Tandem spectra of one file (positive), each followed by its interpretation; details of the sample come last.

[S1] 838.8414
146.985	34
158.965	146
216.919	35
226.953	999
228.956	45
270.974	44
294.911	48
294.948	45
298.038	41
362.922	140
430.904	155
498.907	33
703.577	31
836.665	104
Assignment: Probably not a sample metabolite as such: salt cluster ion, C12H8O20F6Na11+. tR 10.6 min.

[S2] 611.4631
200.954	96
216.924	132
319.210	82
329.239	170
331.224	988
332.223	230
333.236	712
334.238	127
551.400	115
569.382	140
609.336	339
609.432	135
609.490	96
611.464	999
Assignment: Ion formula probably C39H63O5+. This scan alone may not settle the call. tR 9.5 min.

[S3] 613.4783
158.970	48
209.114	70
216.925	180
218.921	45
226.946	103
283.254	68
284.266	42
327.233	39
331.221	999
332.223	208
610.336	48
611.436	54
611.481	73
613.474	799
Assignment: Ion formula probably C37H66NaO5+. This ion alone may not settle the call. tR 9.7 min.
Assigned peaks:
- 209.114 = C10H18NaO3+
- 331.221 = C19H32NaO3+
- 613.474 = C37H66NaO5+ precursor

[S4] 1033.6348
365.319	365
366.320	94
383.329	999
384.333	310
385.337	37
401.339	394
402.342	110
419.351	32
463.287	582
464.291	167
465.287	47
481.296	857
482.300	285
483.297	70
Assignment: Ion formula probably C54H97O14S2+. tR 5.4 min.
Assigned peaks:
- 365.319 = C27H41+
- 383.329 = C27H43O+
- 401.339 = C27H45O2+
- 465.287 = C23H45O7S+

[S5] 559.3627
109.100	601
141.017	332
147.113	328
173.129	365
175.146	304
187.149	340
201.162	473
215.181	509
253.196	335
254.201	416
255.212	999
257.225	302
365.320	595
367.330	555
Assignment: Ion formula probably C33H51O7+. tR 5.7 min.

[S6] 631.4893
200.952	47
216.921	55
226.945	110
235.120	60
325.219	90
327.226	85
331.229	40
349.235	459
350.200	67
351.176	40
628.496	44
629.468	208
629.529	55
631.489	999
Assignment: Composition C37H68NaO6+; not identified further. This scan alone may not settle the call. tR 9.2 min.

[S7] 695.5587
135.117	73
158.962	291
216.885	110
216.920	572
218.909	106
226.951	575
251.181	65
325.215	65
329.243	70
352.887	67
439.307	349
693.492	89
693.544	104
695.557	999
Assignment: Low-mass fragments fit 135.117 C10H15+. tR 10.1 min.

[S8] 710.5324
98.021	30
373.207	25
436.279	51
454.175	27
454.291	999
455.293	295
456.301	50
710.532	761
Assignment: [M+Na]+ of C42H73NO6; a weak lead is CCCCCCCCCCCCCCCC(=O)OC1CCC2(C)C(CCC3C2CC(O)C2(C)C(C(C)CCC(=O)NCC(=O)O)CCC32)C1 or something close to it. tR 9.0 min.
Assigned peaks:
- 436.279 = C26H39NNaO3+
- 454.291 = C26H41NNaO4+
- 710.532 = C42H73NNaO6+ precursor
Chance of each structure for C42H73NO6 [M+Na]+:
- CCCCCCCCCCCCCCCC(=O)OC1CCC2(C)C(CCC3C2CC(O)C2(C)C(C(C)CCC(=O)NCC(=O)O)CCC32)C1, p=0.39
- CCCCCCCCCCCCCCCC(=O)OC1CC2C(CCC3CC(O)CCC32C)C2CCC(C(C)CCC(=O)NCC(=O)O)C12C (in silico), p=0.04
- CCCCCCCCCCCCCCCC(=O)OC1CC2CC(O)CCC2(C)C2CCC3(C)C(C(C)CCC(=O)NCC(=O)O)CCC3C12 (in silico), p=0.04
- something else, p=0.53

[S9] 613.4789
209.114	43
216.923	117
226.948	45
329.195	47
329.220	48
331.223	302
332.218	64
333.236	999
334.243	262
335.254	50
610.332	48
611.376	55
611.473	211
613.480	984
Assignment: Ion formula probably C39H65O5+. This scan alone may not settle the call. Some main peaks are unassigned, so the spectrum may be mixed. tR 9.5 min.

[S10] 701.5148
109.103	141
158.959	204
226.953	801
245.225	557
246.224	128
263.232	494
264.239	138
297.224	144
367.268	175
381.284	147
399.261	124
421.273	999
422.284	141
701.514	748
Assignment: No annotation. tR 10.3 min.

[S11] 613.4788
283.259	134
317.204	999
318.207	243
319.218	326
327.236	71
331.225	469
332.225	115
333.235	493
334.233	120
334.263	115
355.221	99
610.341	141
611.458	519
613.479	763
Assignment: Ion formula probably C39H65O5+. This scan alone may not settle the call. Some main peaks are unassigned, so the spectrum may be mixed. tR 9.3 min.

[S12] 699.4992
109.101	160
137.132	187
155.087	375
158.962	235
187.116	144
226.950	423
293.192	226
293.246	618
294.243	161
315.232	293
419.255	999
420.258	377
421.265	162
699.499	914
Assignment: Low-mass fragments fit 137.132 C10H17+, 109.101 C8H13+. tR 10.0 min.

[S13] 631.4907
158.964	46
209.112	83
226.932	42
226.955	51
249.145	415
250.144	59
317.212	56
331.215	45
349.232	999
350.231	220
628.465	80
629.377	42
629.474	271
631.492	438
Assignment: Ion C37H68NaO6+, likely [M+Na]+ of C37H68O6; structure open. Class: Glycerolipids. This scan alone may not settle the call. tR 9.0 min.
Assigned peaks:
- 249.145 = C13H22NaO3+
- 349.232 = C19H34NaO4+
- 631.492 = C37H68NaO6+ precursor

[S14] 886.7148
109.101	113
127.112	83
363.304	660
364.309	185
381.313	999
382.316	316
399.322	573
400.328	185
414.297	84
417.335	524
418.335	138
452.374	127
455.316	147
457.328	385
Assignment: Ion formula probably C54H96NO8+. Class: Steroids and steroid derivatives. This ion alone may not settle the call. tR 5.7 min.
Assigned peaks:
- 109.101 = C8H13+
- 127.112 = C8H15O+
- 363.304 = C27H39+
- 381.313 = C27H41O+
- 399.322 = C27H43O2+
- 414.297 = C26H40NO3+
- 417.335 = C27H45O3+
- 452.374 = C27H50NO4+
- 455.316 = C29H43O4+
- 457.328 = C29H45O4+

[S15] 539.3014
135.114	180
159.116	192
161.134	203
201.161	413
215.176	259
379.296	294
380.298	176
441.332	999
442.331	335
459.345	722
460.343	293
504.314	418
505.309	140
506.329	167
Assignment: Ion formula probably C27H48NaO7S+. This scan alone may not settle the call. tR 5.3 min.
Assigned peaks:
- 159.116 = C12H15+
- 161.134 = C9H21S+
- 441.332 = C27H46NaO3+ loss of H2O4S
- 459.345 = C27H48NaO4+ loss of SO3
- 505.309 = C27H46NaO7+ loss of H2S

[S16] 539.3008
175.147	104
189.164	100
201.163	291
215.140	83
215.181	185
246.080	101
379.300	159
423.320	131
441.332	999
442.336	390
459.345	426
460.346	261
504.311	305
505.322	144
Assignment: Ion C27H48NaO7S+, likely [M+Na]+ of C27H48O7S; structure open. Class: Steroids and steroid derivatives. This ion alone may not settle the call. tR 5.3 min.
Assigned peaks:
- 175.147 = C13H19+
- 189.164 = C14H21+
- 201.163 = C15H21+
- 215.140 = C13H20NaO+
- 215.181 = C13H27S+
- 441.332 = C27H46NaO3+ loss of H2O4S
- 459.345 = C27H48NaO4+ loss of SO3

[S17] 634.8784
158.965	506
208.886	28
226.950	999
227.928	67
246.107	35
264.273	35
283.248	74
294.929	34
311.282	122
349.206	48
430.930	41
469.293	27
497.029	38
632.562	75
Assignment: Reads as inorganic or metal-containing ion. tR 10.2 min.

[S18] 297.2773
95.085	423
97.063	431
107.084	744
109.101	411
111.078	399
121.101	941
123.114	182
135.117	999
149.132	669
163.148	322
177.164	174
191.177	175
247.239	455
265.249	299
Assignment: A weak lead: FA 18:1 methyl ester, C19H36O2, [M+H]+. tR 8.4 min.
Assigned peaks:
- 95.085 = C7H11+
- 107.084 = C8H11+ loss of C11H26O2
- 109.101 = C8H13+ loss of C11H24O2
- 121.101 = C9H13+ loss of C10H24O2
- 135.117 = C10H15+ loss of C9H22O2
- 149.132 = C11H17+ loss of C8H20O2
- 163.148 = C12H19+ loss of C7H18O2
- 247.239 = C18H31+ loss of CH6O2

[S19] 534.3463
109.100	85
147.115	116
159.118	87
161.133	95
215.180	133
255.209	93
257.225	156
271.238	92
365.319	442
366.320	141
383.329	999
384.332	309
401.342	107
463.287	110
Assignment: Ion formula probably C27H52NO7S+. This scan alone may not settle the call. tR 5.4 min.

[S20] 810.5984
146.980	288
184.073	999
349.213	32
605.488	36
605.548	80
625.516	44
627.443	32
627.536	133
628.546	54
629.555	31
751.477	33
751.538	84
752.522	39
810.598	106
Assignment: Likely the lipid PC 38:4 (C46H84NO8P, [M+H]+). tR 7.3 min.
Assigned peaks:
- 184.073 = C5H15NO4P+
- 605.548 = C39H73O4+
- 810.598 = C46H85NO8P+ precursor

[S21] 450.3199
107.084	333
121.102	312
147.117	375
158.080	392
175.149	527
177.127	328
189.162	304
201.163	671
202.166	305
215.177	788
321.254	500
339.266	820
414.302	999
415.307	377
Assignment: Composition C26H44NO5+; not identified further. Class: Steroids and steroid derivatives. tR 5.6 min.
Assigned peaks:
- 107.084 = C8H11+
- 147.117 = C11H15+
- 158.080 = C7H12NO3+
- 177.127 = C12H17O+
- 189.162 = C14H21+
- 201.163 = C15H21+
- 215.177 = C16H23+
- 339.266 = C24H35O+ loss of C2H9NO4

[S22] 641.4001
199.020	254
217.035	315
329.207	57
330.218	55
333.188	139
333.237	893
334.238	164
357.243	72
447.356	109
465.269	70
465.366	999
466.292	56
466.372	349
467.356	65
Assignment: Ion formula probably C36H58NaO8+. tR 6.9 min.
Assigned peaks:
- 199.020 = C6H8NaO6+
- 329.207 = C19H30NaO3+
- 333.237 = C19H34NaO3+
- 357.243 = C23H33O3+
- 447.356 = C30H48NaO+ loss of C6H10O7
- 465.366 = C30H50NaO2+ loss of C6H8O6
- 467.356 = C24H51O8+ loss of C12H7Na

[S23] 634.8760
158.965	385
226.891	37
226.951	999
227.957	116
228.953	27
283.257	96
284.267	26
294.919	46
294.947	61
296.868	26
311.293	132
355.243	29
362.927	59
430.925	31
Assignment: Reads as inorganic or metal-containing ion. tR 10.7 min.

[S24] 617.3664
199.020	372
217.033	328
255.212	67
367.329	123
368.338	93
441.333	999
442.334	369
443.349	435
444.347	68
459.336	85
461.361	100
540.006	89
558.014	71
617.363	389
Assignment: Ion C33H54NaO9+, likely [M+Na]+ of C33H54O9; structure open. This scan alone may not settle the call. tR 5.7 min.
Assigned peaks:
- 199.020 = C6H8NaO6+
- 217.033 = C8H9O7+
- 617.363 = C33H54NaO9+ precursor

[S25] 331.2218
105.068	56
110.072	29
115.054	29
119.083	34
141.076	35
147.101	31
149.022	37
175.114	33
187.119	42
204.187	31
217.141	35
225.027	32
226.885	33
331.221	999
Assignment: Composition C19H32NaO3+; not identified further. This ion alone may not settle the call. tR 7.0 min.

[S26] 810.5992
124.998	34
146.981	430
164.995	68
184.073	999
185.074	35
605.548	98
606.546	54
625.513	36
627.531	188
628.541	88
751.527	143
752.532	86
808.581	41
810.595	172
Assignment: Ion C46H85NO8P+, likely [M+H]+ of C46H84NO8P; structure open. Class: Glycerophospholipids. This scan alone may not settle the call. tR 8.6 min.
Assigned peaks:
- 164.995 = C4H6O5P+
- 184.073 = C5H15NO4P+
- 605.548 = C39H73O4+
- 627.531 = C41H71O4+ loss of C5H14NO4P
- 751.527 = C43H76O8P+ loss of C3H9N
- 810.595 = C46H85NO8P+ precursor

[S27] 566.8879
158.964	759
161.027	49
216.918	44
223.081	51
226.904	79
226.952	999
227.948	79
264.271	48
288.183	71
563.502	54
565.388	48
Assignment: Probably not a sample metabolite as such: salt cluster ion, C8O8F12Na5+. tR 10.0 min.

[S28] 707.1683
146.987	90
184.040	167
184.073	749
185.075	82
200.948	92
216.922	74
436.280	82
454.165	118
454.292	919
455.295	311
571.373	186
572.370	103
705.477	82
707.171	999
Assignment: Reads as siloxane background ion. This scan alone may not settle the call. tR 8.7 min.

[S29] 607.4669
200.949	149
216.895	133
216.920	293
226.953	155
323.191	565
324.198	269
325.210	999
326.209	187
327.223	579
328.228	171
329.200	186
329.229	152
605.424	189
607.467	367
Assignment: Ion formula probably C38H64NaO4+. This scan alone may not settle the call. Some main peaks are unassigned, so the spectrum may be mixed. tR 9.6 min.

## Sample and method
Source given for the study: animalia
Mass spectrometer: maXis
Preparation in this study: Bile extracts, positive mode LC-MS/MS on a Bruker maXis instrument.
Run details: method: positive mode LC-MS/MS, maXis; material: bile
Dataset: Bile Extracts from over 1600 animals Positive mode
Tags: Bile Acids, Animals, Bile Salts
MassIVE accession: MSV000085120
